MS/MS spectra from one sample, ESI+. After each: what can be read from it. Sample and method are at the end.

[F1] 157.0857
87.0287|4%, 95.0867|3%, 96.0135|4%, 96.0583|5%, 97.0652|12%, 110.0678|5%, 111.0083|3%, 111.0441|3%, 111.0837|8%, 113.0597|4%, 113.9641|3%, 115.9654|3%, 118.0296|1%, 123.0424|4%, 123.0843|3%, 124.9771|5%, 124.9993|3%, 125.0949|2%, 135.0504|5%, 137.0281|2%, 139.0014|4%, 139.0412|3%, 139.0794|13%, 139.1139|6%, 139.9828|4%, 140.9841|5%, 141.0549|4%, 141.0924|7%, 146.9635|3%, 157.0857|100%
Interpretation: Neutral losses: C2H6O to 111.0441, C2H4O2 to 97.0652. Fragments: 141.0549 C7H9O3+, 113.0597 C6H9O2+, 111.0441 C6H7O2+, 97.0652 C6H9O+. Ion formula probably C8H13O3+. May be an in-source fragment. RT = 0.9 min

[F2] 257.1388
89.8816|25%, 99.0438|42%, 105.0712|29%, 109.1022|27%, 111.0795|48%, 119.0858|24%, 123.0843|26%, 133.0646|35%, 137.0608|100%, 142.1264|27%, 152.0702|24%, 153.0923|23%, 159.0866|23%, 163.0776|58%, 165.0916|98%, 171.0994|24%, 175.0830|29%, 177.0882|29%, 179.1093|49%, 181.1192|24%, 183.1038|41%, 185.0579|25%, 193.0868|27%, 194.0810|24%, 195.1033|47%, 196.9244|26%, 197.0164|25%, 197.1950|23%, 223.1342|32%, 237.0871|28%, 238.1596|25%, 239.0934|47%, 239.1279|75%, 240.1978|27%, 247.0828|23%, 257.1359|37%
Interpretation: Neutral losses: H2O to 239.1279, C6H10O4 to 111.0795. Assigned ions: 239.1279 C13H19O4+, 111.0795 C7H11O+. Ion formula probably C13H21O5+. Much of the strong signal is not assigned to this ion. RT = 2.2 min

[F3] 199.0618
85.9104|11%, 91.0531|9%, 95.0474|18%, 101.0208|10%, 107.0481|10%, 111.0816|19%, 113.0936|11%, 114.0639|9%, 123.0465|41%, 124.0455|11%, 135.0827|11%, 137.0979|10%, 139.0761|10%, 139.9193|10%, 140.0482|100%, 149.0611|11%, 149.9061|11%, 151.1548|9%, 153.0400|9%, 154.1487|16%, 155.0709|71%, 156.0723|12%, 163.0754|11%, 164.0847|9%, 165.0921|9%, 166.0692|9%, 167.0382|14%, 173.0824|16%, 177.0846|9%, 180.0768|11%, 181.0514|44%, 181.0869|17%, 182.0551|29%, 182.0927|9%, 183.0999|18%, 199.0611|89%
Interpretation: Neutral losses: H2O to 181.0514, CO2 to 155.0709. Fragments with one fitting formula: 91.0531 C7H7+. No confident formula. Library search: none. RT = 2.2 min

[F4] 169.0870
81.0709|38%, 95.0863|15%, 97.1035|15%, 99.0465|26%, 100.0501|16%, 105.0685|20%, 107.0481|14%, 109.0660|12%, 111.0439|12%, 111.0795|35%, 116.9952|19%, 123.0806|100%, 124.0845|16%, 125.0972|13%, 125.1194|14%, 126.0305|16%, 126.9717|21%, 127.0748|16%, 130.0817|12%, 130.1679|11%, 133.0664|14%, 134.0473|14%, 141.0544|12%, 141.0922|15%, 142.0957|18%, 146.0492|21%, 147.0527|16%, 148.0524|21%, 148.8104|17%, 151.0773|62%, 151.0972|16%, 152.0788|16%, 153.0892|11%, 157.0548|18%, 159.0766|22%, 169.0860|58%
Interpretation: Neutral losses: CO to 141.0922, C2H2O to 127.0748, CH2O2 to 123.0806, C2H2O3 to 95.0863. Peaks explained: 123.0806 C8H11O+, 111.0795 C7H11O+, 105.0685 C8H9+. Ion formula probably C9H13O3+. RT = 2.3 min

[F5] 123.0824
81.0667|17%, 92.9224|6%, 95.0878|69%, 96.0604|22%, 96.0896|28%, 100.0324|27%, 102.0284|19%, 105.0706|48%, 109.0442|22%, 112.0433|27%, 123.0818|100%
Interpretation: Neutral losses: H2O to 105.0706, CO to 95.0878. No confident formula. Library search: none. RT = 2.4 min

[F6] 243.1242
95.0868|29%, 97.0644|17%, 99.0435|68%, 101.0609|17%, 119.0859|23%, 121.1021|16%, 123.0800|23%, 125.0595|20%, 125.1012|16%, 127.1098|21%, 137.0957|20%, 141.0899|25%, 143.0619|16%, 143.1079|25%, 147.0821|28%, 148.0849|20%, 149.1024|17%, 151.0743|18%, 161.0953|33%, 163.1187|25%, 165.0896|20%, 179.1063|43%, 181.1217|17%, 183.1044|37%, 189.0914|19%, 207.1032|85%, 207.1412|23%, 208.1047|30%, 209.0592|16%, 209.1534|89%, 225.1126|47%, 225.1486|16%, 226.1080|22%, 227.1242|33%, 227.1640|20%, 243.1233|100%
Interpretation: Neutral losses: H2O to 225.1126, 3 H2O to 189.0914, CH2O2 + H2O to 179.1063, C6H10O4 to 97.0644. Fragments with one fitting formula: 125.0595 C7H9O2+, 119.0859 C9H11+. No confident formula. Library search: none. RT = 2.8 min

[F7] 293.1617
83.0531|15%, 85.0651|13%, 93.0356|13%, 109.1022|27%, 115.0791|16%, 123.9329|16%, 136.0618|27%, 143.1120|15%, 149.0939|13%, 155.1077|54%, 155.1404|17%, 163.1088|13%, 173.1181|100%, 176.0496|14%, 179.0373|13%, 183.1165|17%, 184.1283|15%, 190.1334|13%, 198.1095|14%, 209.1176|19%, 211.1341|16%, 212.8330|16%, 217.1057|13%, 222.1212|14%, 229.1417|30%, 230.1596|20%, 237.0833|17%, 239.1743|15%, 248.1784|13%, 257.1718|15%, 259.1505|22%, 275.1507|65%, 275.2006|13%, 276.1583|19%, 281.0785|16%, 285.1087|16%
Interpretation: Neutral losses: H2O to 275.1507. Fragments with one fitting formula: 85.0651 C5H9O+. No confident formula. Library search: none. RT = 2.8 min

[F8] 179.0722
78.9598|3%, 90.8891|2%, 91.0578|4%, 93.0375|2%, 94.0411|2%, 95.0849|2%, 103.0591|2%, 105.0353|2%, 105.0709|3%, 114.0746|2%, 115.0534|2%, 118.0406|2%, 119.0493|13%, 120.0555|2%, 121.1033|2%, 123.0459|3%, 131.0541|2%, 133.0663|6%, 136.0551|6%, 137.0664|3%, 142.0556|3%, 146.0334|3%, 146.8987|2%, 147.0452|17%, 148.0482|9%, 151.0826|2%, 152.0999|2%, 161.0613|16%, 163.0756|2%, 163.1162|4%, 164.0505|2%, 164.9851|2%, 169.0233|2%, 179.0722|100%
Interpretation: Neutral losses: H2O to 161.0613, CH4O to 147.0452, CH2O2 to 133.0663, C2H4O2 to 119.0493. No confident formula. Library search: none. RT = 3.0 min

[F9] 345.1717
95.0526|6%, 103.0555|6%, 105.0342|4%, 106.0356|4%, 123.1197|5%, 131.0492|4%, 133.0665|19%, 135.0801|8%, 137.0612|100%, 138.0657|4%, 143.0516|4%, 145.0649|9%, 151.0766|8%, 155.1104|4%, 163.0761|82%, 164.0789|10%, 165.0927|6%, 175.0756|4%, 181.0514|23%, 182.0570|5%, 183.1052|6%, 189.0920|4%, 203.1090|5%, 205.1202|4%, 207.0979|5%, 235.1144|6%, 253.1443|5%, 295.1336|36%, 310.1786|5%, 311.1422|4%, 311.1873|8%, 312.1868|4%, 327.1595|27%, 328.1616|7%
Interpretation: Neutral losses: H2O to 327.1595. The ion is C20H25O5+. This scan alone may not settle the call. RT = 3.0 min

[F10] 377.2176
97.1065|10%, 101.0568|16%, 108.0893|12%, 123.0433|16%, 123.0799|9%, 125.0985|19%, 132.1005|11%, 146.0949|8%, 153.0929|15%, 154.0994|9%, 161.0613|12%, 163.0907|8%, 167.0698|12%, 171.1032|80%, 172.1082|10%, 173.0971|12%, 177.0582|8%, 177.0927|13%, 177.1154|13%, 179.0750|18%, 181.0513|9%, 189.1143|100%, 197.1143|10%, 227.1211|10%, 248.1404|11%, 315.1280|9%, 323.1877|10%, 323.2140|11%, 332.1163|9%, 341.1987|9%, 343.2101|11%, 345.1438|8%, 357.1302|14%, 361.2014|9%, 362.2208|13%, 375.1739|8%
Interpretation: Peaks explained: 167.0698 C9H11O3+, 123.0799 C8H11O+, 123.0433 C7H7O2+. Ion formula probably C18H33O8+. RT = 3.1 min

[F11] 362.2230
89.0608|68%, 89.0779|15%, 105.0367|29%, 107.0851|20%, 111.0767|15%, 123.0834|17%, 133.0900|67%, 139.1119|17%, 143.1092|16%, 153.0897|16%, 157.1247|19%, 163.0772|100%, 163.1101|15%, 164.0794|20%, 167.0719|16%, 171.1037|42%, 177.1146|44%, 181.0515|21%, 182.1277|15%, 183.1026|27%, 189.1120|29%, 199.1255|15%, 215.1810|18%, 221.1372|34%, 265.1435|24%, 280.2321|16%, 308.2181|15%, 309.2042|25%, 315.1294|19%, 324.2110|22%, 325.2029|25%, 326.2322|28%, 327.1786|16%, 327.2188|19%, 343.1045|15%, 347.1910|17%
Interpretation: Fragments with one fitting formula: 139.1119 C9H15O+, 107.0851 C8H11+. No confident formula. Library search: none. RT = 3.2 min

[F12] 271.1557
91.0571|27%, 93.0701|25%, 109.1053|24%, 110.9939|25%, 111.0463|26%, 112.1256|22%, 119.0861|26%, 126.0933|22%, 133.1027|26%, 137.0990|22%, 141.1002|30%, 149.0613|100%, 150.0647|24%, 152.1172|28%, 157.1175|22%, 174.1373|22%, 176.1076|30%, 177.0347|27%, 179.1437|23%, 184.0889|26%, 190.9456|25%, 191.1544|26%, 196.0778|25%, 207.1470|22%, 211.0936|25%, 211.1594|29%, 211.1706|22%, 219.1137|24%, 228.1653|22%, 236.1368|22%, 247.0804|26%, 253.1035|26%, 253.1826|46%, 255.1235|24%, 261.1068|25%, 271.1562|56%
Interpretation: Fragments with one fitting formula: 152.1172 C8H14N3+, 93.0701 C7H9+. No confident formula. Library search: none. RT = 3.6 min

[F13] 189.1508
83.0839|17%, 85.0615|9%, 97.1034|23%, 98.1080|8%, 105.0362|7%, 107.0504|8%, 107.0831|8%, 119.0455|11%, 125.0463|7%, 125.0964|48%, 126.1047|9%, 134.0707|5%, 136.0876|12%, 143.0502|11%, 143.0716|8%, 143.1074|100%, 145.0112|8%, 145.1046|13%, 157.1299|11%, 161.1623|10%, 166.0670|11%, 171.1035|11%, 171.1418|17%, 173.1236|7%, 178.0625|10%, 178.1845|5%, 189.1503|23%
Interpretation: Neutral losses: C2H6O to 143.1074. No confident formula. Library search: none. RT = 4.0 min

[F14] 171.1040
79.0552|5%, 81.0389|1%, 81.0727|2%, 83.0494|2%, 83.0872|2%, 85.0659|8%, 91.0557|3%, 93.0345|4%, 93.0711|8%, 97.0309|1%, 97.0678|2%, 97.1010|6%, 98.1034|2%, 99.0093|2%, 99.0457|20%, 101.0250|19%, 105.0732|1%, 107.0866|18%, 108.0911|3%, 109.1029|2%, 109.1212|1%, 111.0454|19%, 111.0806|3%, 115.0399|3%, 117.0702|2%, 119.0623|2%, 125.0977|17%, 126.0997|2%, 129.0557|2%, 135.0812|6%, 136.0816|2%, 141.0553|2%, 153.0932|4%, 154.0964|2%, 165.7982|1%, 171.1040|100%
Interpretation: Neutral losses: H2O to 153.0932, 2 H2O to 135.0812, CH2O2 to 125.0977, CH2O2 + H2O to 107.0866. Fragments with one fitting formula: 117.0702 C9H9+. No confident formula. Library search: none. RT = 4.0 min

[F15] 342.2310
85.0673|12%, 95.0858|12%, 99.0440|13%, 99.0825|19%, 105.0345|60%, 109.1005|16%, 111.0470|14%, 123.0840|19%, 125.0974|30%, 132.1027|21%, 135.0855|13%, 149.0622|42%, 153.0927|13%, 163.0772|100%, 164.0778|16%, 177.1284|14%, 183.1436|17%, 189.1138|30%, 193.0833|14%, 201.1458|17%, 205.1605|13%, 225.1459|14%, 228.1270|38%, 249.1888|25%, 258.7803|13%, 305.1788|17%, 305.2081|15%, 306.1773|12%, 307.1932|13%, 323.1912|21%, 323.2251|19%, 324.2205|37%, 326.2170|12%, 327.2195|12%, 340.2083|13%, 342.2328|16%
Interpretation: Neutral losses: H2O + NH3 to 307.1932. Fragments with one fitting formula: 109.1005 C8H13+, 99.0440 C5H7O2+, 95.0858 C7H11+. No confident formula. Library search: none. RT = 4.5 min

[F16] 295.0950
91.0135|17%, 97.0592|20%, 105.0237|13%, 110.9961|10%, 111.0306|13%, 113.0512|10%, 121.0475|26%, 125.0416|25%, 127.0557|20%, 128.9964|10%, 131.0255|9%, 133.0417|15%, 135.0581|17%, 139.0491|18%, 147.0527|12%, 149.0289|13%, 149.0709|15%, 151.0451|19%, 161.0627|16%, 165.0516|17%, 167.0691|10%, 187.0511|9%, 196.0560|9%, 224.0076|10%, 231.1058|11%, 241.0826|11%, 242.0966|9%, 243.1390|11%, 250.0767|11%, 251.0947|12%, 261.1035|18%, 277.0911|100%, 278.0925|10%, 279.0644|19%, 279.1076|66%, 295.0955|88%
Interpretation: Neutral losses: C6H10O5 to 133.0417. Fragments with one fitting formula: 139.0491 C6H7N2O2+. No confident formula. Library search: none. RT = 5.3 min

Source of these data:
Species: Homo sapiens
MS platform: maXis
Preparation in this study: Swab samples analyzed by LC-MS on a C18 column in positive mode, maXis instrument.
Run details: method: C18 column, positive mode, maXis; material: skin swab, eye
Title: Surferbiome London
Repository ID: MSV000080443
